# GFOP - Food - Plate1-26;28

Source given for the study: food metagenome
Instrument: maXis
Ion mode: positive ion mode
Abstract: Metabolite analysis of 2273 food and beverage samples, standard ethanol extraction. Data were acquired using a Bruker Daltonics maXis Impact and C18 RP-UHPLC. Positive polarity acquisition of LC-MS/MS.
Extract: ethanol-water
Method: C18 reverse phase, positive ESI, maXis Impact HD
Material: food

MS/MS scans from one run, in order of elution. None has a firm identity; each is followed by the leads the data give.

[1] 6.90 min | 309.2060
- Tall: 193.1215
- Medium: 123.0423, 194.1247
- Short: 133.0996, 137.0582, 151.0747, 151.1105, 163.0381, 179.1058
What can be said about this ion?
Ion C18H29O4+, likely [M+H]+ of C18H28O4; structure open.
Annotated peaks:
133.0996: C10H13+ (C8H16O4 lost)
151.0747: C9H11O2+ (C9H18O2 lost)
163.0381: C9H7O3+ (C9H22O lost)
179.1058: C11H15O2+ (C7H14O2 lost)
193.1215: C12H17O2+ (C6H12O2 lost)

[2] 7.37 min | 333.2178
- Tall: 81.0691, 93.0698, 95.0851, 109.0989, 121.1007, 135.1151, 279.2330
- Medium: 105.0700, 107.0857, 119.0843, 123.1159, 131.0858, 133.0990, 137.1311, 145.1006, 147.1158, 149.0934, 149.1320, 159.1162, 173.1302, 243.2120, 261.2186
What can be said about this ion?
Low-mass fragments fit 159.1162 C12H15+, 149.1320 C11H17+, 147.1158 C11H15+, 145.1006 C11H13+, 137.1311 C10H17+, 123.1159 C9H15+, 121.1007 C9H13+, 119.0843 C9H11+, 107.0857 C8H11+, 105.0700 C8H9+, 95.0851 C7H11+, 93.0698 C7H9+, 81.0691 C6H9+. Formula: undetermined. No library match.

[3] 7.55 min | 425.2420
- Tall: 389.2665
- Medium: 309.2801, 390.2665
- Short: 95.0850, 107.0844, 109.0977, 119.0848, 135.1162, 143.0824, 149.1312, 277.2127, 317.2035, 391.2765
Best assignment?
Low-mass fragments fit 135.1162 C10H15+, 107.0844 C8H11+. Formula: undetermined. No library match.

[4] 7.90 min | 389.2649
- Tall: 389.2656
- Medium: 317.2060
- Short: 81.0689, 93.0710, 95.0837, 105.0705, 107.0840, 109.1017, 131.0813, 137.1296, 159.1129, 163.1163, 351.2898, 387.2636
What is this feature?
Best ion formula, uncertain: C22H38NaO4+.

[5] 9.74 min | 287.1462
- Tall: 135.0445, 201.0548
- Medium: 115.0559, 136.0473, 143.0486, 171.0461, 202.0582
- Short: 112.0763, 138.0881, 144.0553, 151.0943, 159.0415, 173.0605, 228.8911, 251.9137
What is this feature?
The ion is C17H20NO3+. What was isolated is the M+1 isotope of that ion.
